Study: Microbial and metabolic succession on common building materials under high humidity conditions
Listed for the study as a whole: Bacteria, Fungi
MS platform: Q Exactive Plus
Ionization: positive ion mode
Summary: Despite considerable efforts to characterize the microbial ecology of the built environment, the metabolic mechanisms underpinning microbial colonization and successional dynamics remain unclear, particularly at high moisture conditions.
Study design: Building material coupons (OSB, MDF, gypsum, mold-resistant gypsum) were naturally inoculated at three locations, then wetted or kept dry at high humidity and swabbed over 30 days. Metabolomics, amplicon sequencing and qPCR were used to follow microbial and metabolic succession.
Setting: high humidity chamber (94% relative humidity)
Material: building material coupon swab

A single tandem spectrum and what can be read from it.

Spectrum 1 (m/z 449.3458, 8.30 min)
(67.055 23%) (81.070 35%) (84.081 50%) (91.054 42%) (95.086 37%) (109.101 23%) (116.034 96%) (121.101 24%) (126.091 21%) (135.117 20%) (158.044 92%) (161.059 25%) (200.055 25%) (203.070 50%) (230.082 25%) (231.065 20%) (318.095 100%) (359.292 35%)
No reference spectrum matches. No formula scored well. Fragments with one fitting formula: 135.117 C10H15+, 126.091 C7H12NO+, 121.101 C9H13+, 116.034 C4H6NO3+, 109.101 C8H13+, 95.086 C7H11+, 91.054 C7H7+, 84.081 C5H10N+, 81.070 C6H9+, 67.055 C5H7+. Possible markers: 91.054 (benzyl or tropylium), 84.081 (lysine or pipecolate immonium).
